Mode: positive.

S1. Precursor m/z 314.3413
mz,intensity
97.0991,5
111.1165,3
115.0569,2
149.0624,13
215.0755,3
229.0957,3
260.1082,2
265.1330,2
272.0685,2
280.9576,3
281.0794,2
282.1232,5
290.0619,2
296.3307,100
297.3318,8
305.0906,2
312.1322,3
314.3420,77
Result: Ion C20H44NO+, likely [M+H]+ of C20H43NO; structure open. tR 7.9 min.
Peak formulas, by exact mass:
296.3307 C20H42N+ loss of H2O
314.3420 precursor
Possible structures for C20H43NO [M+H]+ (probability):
Paecilaminol, CCC(C)CC(C)CCCCCCCCCCC(O)C(C)N, p=6%
3-amino-2-methylnonadecan-4-ol, CCCCCCCCCCCCCCCC(O)C(N)C(C)C, p=5%
not listed, p=89%

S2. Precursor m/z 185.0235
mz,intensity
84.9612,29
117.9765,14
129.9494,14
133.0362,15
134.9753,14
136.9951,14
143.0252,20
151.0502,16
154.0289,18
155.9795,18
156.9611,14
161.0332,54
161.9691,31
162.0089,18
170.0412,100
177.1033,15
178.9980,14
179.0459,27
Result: Best ion formula, uncertain: C11H5O3+. Another ion of the same compound would help confirm this. Much of the strong signal is not assigned to this ion. tR 8.5 min.

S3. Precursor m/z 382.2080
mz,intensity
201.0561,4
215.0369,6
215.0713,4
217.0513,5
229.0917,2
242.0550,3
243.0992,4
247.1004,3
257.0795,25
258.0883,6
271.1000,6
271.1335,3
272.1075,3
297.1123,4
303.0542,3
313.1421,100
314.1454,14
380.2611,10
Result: Best ion formula, uncertain: C24H29O4+. The selected precursor is its M+1 isotope peak. tR 8.7 min.

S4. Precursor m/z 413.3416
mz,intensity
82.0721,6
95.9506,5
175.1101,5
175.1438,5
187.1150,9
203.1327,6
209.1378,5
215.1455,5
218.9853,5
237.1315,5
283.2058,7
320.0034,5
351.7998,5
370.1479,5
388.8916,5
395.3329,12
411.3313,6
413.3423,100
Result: Best ion formula, uncertain: C28H45O2+. tR 10.5 min.

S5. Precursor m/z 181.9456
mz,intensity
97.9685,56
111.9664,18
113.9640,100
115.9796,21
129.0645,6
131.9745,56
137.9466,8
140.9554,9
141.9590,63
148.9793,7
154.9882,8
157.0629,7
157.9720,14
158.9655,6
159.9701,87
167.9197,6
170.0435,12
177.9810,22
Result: Likely inorganic or metal-containing ion. tR 15.0 min.

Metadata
Sample origin: Citrus sinensis
Acquired on: maXis 4G
Preparation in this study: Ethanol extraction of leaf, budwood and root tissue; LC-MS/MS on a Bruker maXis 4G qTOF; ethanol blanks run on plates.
Material: Roots
Extract: ethanol
Strain: Hamlin scion
Study: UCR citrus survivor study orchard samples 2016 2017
